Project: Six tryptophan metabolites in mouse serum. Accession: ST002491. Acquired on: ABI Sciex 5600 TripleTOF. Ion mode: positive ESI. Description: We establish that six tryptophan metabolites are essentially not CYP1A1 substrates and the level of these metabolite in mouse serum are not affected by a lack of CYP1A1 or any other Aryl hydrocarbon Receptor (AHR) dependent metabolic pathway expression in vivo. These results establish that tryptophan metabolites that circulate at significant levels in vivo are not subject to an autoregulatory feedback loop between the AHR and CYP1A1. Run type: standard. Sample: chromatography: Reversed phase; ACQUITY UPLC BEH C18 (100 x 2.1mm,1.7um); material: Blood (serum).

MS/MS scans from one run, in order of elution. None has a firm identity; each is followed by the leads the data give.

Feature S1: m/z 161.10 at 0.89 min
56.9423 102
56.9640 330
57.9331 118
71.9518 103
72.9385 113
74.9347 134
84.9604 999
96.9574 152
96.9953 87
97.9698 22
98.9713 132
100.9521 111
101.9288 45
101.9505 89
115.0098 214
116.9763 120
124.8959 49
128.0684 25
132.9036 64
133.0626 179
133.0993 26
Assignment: Reads as inorganic or metal-containing ion. A better scan would help confirm this. Confidence 0.78.

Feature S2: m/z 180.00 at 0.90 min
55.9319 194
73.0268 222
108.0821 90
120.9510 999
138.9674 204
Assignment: Reads as inorganic or metal-containing ion. A better scan would help confirm this. Confidence 0.78.

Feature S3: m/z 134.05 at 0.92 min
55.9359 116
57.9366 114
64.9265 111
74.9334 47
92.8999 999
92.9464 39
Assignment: Reads as inorganic or metal-containing ion. Confidence 0.80.

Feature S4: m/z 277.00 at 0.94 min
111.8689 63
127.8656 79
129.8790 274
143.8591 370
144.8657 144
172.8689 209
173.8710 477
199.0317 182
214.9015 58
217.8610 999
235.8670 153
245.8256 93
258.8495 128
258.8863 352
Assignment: Reads as inorganic or metal-containing ion. Confidence 0.80.

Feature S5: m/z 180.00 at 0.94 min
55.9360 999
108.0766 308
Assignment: Reads as inorganic or metal-containing ion. A better scan would help confirm this. Confidence 0.78.

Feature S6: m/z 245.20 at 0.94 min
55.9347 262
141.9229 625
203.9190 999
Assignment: Reads as inorganic or metal-containing ion. A better scan would help confirm this. Confidence 0.78.

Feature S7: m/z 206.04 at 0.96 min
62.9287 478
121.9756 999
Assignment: Reads as inorganic or metal-containing ion. A better scan would help confirm this. Confidence 0.78. The spectrum may be mixed.

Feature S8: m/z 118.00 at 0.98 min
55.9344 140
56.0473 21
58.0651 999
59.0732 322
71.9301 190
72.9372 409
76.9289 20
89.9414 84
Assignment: Reads as inorganic or metal-containing ion. Confidence 0.80.

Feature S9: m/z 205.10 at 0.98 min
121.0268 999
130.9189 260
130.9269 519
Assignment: Reads as inorganic or metal-containing ion. A better scan would help confirm this. Confidence 0.78.

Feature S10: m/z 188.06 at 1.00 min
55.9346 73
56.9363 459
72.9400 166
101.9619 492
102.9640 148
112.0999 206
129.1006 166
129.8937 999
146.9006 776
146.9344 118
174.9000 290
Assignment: Reads as inorganic or metal-containing ion. Confidence 0.80.

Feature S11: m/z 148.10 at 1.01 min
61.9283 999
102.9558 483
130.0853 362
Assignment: Reads as inorganic or metal-containing ion. A better scan would help confirm this. Confidence 0.78.

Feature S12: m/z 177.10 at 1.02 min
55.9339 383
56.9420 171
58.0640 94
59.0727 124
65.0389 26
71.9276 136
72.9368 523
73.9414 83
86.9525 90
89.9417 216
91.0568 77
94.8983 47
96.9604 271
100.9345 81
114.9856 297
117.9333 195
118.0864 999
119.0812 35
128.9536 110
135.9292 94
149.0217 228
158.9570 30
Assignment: Reads as inorganic or metal-containing ion. A better scan would help confirm this. Confidence 0.78.

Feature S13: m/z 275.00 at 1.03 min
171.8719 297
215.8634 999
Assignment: Reads as inorganic or metal-containing ion. A better scan would help confirm this. Confidence 0.78.

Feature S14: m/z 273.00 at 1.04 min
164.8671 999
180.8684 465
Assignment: Reads as inorganic or metal-containing ion. A better scan would help confirm this. Confidence 0.78.

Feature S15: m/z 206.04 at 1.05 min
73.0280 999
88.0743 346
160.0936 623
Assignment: Reads as inorganic or metal-containing ion. A better scan would help confirm this. Confidence 0.78.

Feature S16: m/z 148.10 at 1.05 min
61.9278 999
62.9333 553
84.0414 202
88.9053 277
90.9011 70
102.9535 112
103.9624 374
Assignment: Reads as inorganic or metal-containing ion. A better scan would help confirm this. Confidence 0.78.
